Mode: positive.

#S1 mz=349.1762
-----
- 55.0547 / 48 <C4H7+>
- 70.0654 / 53 <C4H8N+>
- 83.0493 / 18 <C5H7O+>
- 84.0809 / 71 <C5H10N+>
- 86.0965 / 41 <C5H12N+>
- 95.0493 / 20 <C6H7O+>
- 99.0442 / 19 <C5H7O2+>
- 101.0599 / 51 <C5H9O2+>
- 110.0713 / 18
- 116.0709 / 111 <C5H10NO2+>
- 120.0810 / 32 <C8H10N+>
- 125.0598 / 36 <C7H9O2+>
- 130.0865 / 24 <C6H12NO2+>
- 148.0760 / 74 <C9H10NO+>
- 149.0600 / 17 <C9H9O2+>
- 149.0711 / 35 <C8H9N2O+>
- 152.0708 / 20 <C8H10NO2+>
- 166.0864 / 94 <C9H12NO2+>
- 170.0814 / 58 <C8H12NO3+>
- 182.0816 / 57 <C9H12NO3+>
- 194.0817 / 182 <C10H12NO3+>
- 194.1180 / 38 <C11H16NO2+>
- 207.1129 / 70 <C11H15N2O2+>
- 209.1174 / 89 <C12H17O3+>
- 210.1209 / 20
- 234.1125 / 27 <C13H16NO3+>
- 248.1395 / 17
- 249.1235 / 239 <C13H17N2O3+>
- 250.1268 / 29
- 283.0963 / 18
- 287.1388 / 56 <C16H19N2O3+ (C2H6O2 lost)>
- 290.1501 / 69
- 313.2012 / 16
- 331.1663 / 19 <C18H23N2O4+ (H2O lost)>
- 332.1617 / 20
- 349.1759 / 1000 <C18H25N2O5+ (precursor)>
-----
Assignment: Tentative composition C18H25N2O5+. A better scan would help confirm this. tR 2.5 min.

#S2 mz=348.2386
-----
- 55.0548 / 102 <C4H7+>
- 67.0547 / 25
- 70.0654 / 24
- 81.0700 / 40 <C6H9+>
- 83.0493 / 57 <C5H7O+>
- 84.0810 / 26
- 86.0966 / 33
- 93.0700 / 28
- 95.0856 / 31 <C7H11+>
- 97.0649 / 31 <C6H9O+>
- 100.0758 / 60
- 101.0599 / 194 <C5H9O2+>
- 112.0759 / 23
- 116.0708 / 57
- 118.0865 / 50
- 138.0917 / 35
- 143.1181 / 29
- 149.0712 / 60
- 156.1022 / 36 <C8H14NO2+>
- 174.1127 / 107 <C8H16NO3+>
- 177.1280 / 28 <C12H17O+>
- 195.1383 / 60
- 207.1132 / 26
- 212.1649 / 27
- 249.1235 / 698
- 250.1271 / 56
- 312.2171 / 91 <C17H30NO4+ (2 H2O lost)>
- 330.2278 / 369 <C17H32NO5+ (H2O lost)>
- 331.1638 / 29
- 331.2310 / 76
- 348.2383 / 1000 <C17H34NO6+ (precursor)>
-----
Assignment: Tentative composition C17H34NO6+. A better scan would help confirm this. tR 2.6 min.

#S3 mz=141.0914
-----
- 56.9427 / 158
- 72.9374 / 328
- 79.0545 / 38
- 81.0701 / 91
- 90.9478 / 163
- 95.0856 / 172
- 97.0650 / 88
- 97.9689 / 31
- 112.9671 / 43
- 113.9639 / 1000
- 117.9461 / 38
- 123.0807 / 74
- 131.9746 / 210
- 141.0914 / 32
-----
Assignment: Ion C8H13O2+, likely [M+H]+ of C8H12O2; structure open. Much of the strong signal is not assigned to this ion. tR 2.5 min.

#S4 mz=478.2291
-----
- 87.0442 / 78 <C4H7O2+>
- 89.0599 / 1000 <C4H9O2+>
- 90.0632 / 250
- 91.0641 / 39
- 133.0863 / 480 <C6H13O3+>
- 134.0896 / 180
- 177.1125 / 76 <C8H17O4+>
- 178.1159 / 53
-----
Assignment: [M+NH4]+ of C21H32O11; a weak lead is CC(CCc1ccc(O)cc1)OC1OC(COC2OCC(O)(CO)C2O)C(O)C(O)C1O or something close to it. tR 2.6 min.
Chance of each structure for C21H32O11 [M+NH4]+: CC(CCc1ccc(O)cc1)OC1OC(COC2OCC(O)(CO)C2O)C(O)C(O)C1O (21%); something else (79%)

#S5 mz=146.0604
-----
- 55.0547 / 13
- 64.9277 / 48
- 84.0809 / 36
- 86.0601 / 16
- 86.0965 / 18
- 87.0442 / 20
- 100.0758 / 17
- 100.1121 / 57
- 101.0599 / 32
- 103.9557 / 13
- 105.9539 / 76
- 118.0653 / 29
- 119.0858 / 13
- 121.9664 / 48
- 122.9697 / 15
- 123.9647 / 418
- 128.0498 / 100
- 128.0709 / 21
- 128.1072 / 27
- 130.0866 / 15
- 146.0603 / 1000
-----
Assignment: Tentative composition C9H8NO+. tR 2.5 min.

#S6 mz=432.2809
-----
- 87.0442 / 53 <C4H7O2+>
- 89.0598 / 1000 <C4H9O2+ from *CCOCCO>
- 90.0632 / 43
- 133.0863 / 609 <C6H13O3+ from *CCOCCOCCO>
- 134.0895 / 39
- 177.1125 / 132 <C8H17O4+ from *CCOCCOCCOCCO>
- 415.2541 / 88 <C18H39O10+ (NH3 lost)>
-----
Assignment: Likely Nonaethylene glycol, OCCOCCOCCOCCOCCOCCOCCOCCOCCO (C18H38O10, [M+NH4]+). tR 2.5 min.
Chance of each structure for C18H38O10 [M+NH4]+: Nonaethylene glycol, OCCOCCOCCOCCOCCOCCOCCOCCOCCO (88%); something else (12%)

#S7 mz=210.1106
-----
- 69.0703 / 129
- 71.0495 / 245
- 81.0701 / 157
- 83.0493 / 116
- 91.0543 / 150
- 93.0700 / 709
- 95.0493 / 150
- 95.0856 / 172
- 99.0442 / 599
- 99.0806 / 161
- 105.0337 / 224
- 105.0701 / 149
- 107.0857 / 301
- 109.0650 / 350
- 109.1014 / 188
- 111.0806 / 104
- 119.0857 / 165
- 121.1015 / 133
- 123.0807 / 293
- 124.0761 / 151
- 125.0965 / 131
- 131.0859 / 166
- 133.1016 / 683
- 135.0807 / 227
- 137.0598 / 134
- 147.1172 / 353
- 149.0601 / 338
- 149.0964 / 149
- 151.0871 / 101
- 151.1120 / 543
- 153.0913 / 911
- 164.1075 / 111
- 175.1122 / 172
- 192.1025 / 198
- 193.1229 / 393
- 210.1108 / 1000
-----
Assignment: Low-mass fragments fit 151.0871 C8H11N2O+, 125.0965 C8H13O+, 111.0806 C7H11O+, 109.1014 C8H13+, 99.0806 C6H11O+, 99.0442 C5H7O2+, 95.0856 C7H11+, 83.0493 C5H7O+, 81.0701 C6H9+, 71.0495 C4H7O+, 69.0703 C5H9+. tR 2.5 min.

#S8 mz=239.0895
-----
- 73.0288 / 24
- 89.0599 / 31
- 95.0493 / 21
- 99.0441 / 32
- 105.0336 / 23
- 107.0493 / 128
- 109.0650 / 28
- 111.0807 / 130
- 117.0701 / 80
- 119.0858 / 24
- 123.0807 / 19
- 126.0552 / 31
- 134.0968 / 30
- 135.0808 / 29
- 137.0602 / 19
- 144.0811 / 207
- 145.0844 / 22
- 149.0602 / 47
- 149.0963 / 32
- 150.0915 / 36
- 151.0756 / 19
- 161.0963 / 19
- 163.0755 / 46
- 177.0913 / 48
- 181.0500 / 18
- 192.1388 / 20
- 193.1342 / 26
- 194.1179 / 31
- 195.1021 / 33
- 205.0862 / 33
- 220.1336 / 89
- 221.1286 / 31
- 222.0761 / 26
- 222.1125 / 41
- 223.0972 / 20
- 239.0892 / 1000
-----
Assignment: Tentative composition C10H16NaO5+. This ion alone may not settle the call. tR 2.6 min.

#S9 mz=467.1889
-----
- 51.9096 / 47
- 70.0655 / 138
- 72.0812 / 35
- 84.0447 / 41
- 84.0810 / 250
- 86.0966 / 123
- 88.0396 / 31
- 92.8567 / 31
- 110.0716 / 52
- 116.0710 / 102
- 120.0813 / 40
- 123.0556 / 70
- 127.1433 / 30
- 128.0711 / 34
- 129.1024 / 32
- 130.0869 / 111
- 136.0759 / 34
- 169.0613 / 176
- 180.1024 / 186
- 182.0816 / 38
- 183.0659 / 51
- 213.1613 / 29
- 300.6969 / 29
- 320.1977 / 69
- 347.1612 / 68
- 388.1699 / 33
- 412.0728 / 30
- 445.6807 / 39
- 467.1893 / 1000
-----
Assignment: Low-mass fragments fit 169.0613 C7H9N2O3+, 136.0759 C8H10NO+, 130.0869 C6H12NO2+, 129.1024 C6H13N2O+, 128.0711 C6H10NO2+, 123.0556 C6H7N2O+, 120.0813 C8H10N+, 116.0710 C5H10NO2+, 110.0716 C5H8N3+, 88.0396 C3H6NO2+, 86.0966 C5H12N+, 84.0810 C5H10N+, 84.0447 C4H6NO+, 72.0812 C4H10N+, 70.0655 C4H8N+. Possible markers: 120.0813 (phenylalanine immonium), 110.0716 (histidine immonium), 86.0966 (leucine or isoleucine immonium). Candidate ion formulas, none certain: C19H27N6O8+, score 0.18. tR 2.5 min.

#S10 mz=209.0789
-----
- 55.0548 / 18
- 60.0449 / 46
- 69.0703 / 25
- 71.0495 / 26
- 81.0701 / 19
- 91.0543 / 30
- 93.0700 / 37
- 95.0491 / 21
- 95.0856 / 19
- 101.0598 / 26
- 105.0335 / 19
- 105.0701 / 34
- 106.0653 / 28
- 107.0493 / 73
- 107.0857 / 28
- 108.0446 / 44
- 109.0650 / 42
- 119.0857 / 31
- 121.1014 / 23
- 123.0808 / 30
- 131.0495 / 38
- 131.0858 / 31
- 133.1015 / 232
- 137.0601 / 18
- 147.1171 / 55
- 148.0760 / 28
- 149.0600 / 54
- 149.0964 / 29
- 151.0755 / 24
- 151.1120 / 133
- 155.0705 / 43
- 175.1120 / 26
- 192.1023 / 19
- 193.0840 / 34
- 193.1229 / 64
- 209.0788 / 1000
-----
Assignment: Low-mass fragments fit 155.0705 C8H11O3+, 123.0808 C8H11O+, 109.0650 C7H9O+, 107.0857 C8H11+, 106.0653 C7H8N+, 101.0598 C5H9O2+, 95.0856 C7H11+, 95.0491 C6H7O+, 93.0700 C7H9+, 81.0701 C6H9+, 71.0495 C4H7O+, 69.0703 C5H9+, 60.0449 C2H6NO+, 55.0548 C4H7+. tR 2.5 min.

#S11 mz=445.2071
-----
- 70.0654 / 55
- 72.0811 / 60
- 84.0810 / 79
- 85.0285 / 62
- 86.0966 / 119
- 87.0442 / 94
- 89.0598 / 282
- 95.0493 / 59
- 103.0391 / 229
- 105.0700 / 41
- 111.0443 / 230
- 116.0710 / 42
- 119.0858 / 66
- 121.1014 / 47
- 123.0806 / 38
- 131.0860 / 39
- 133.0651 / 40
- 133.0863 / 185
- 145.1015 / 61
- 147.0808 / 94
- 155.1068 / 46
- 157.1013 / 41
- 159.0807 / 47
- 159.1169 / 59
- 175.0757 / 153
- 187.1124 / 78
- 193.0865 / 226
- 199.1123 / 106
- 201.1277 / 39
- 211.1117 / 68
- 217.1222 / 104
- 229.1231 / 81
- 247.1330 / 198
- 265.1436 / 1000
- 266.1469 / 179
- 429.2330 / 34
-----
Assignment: Neutral losses: C6H12O6 to 265.1436. Low-mass fragments fit 159.1169 C12H15+, 145.1015 C11H13+, 133.0863 C6H13O3+, 119.0858 C9H11+, 111.0443 C6H7O2+, 103.0391 C4H7O3+, 95.0493 C6H7O+, 89.0598 C4H9O2+, 87.0442 C4H7O2+, 86.0966 C5H12N+, 85.0285 C4H5O2+, 84.0810 C5H10N+, 72.0811 C4H10N+, 70.0654 C4H8N+. Possible markers: 133.0863 (polyethylene glycol unit), 89.0598 (polyethylene glycol unit). tR 2.5 min.

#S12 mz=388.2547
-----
- 87.0442 / 38
- 89.0599 / 1000 <C4H9O2+ from *CCOCCO>
- 90.0632 / 43
- 133.0863 / 604 <C6H13O3+ from *CCOCCOCCO>
- 134.0895 / 37
- 177.1125 / 139 <C8H17O4+ from *CCOCCOCCOCCO>
- 371.2279 / 162 <C16H35O9+ (NH3 lost)>
- 372.2312 / 33
-----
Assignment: Likely Octaethylene glycol, OCCOCCOCCOCCOCCOCCOCCOCCO (C16H34O9, [M+NH4]+). tR 2.4 min.
Chance of each structure for C16H34O9 [M+NH4]+: Octaethylene glycol, OCCOCCOCCOCCOCCOCCOCCOCCO (90%); something else (10%)

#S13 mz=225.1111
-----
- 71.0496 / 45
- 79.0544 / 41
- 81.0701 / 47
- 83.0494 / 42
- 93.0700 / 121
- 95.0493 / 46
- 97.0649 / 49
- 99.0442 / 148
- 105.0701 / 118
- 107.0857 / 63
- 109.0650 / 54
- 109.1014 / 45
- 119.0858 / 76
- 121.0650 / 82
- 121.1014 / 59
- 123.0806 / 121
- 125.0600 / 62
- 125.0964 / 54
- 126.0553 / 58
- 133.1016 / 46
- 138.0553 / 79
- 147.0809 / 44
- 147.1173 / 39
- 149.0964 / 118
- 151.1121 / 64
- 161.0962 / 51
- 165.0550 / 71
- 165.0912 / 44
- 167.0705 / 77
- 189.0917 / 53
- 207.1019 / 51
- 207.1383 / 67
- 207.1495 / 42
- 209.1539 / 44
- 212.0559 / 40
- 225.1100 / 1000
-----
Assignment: Neutral losses: H2O to 207.1019, C2H4O2 to 165.0912, CH2O2 + H2O to 161.0962, C5H8O4 to 93.0700. Low-mass fragments fit 151.1121 C10H15O+, 149.0964 C10H13O+, 147.1173 C11H15+, 133.1016 C10H13+, 125.0964 C8H13O+, 125.0600 C7H9O2+, 123.0806 C8H11O+, 121.1014 C9H13+, 121.0650 C8H9O+, 119.0858 C9H11+, 109.1014 C8H13+, 109.0650 C7H9O+, 107.0857 C8H11+, 105.0701 C8H9+, 99.0442 C5H7O2+, 97.0649 C6H9O+, 95.0493 C6H7O+, 93.0700 C7H9+, 83.0494 C5H7O+, 81.0701 C6H9+, 79.0544 C6H7+, 71.0496 C4H7O+. tR 2.5 min.

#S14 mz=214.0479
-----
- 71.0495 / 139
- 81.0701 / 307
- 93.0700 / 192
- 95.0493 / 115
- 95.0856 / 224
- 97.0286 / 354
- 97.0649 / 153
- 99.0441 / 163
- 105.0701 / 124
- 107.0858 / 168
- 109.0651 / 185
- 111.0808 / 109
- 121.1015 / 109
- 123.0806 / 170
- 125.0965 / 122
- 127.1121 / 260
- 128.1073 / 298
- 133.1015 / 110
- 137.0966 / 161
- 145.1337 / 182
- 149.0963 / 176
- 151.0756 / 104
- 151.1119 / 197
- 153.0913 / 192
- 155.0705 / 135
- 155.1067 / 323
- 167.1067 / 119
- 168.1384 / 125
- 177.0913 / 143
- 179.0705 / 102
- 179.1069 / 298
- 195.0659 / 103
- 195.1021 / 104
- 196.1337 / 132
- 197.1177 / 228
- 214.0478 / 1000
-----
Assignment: Tentative composition C10H9NNaO3+. This ion alone may not settle the call. Much of the strong signal is not assigned to this ion. tR 2.5 min.

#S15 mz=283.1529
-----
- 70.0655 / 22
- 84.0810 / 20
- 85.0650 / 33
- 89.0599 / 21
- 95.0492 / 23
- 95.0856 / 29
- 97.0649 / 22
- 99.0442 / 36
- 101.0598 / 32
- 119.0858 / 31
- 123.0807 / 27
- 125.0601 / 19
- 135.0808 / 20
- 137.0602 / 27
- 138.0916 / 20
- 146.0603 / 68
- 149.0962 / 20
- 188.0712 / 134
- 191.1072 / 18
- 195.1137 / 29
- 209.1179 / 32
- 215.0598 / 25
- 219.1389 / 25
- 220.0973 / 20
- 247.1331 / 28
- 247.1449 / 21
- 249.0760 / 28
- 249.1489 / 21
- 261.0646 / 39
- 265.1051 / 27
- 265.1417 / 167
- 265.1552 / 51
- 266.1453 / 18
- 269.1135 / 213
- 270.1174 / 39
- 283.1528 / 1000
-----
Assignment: Neutral losses: H2O to 265.1417, 2 H2O to 247.1331. Low-mass fragments fit 149.0962 C10H13O+, 138.0916 C8H12NO+, 137.0602 C8H9O2+, 135.0808 C9H11O+, 125.0601 C7H9O2+, 123.0807 C8H11O+, 119.0858 C9H11+, 101.0598 C5H9O2+, 99.0442 C5H7O2+, 97.0649 C6H9O+, 95.0856 C7H11+, 95.0492 C6H7O+, 89.0599 C4H9O2+, 85.0650 C5H9O+, 84.0810 C5H10N+, 70.0655 C4H8N+. tR 2.4 min.

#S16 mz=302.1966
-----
- 55.0547 / 66 <C4H7+>
- 70.0655 / 46
- 75.0556 / 60
- 83.0494 / 34 <C5H7O+>
- 84.0809 / 57
- 85.0286 / 54 <C4H5O2+>
- 86.0966 / 343
- 100.0758 / 98
- 101.0599 / 147 <C5H9O2+>
- 112.0759 / 419
- 116.0709 / 42
- 132.0812 / 25
- 132.1023 / 74
- 140.0710 / 371
- 141.0742 / 25
- 143.1183 / 584
- 144.1215 / 28
- 145.0498 / 32 <C6H9O4+>
- 149.0963 / 43 <C10H13O+>
- 159.0918 / 97
- 161.0599 / 172 <C10H9O2+>
- 166.1229 / 50 <C10H16NO+>
- 170.0603 / 29
- 171.1130 / 95
- 179.0706 / 42
- 184.1337 / 115 <C10H18NO2+>
- 202.1443 / 33 <C10H20NO3+>
- 203.0709 / 70
- 221.0811 / 151
- 238.1804 / 58 <C14H24NO2+ (CH2O2 + H2O lost)>
- 256.1909 / 44 <C14H26NO3+ (CH2O2 lost)>
- 266.1753 / 259 <C15H24NO3+ (2 H2O lost)>
- 267.1787 / 38
- 285.1232 / 64
- 286.2017 / 37
- 302.1964 / 1000 <C15H28NO5+ (precursor)>
-----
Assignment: The ion is C15H28NO5+. A better scan would help confirm this. tR 2.6 min.

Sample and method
Organism or sample type: Homo sapiens
Instrument: Q Exactive
Study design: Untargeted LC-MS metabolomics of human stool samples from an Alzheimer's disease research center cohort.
Run details: material: stool
Study: U19 Stanford ADRC Samples
Keywords: metabolomics, stool samples
Repository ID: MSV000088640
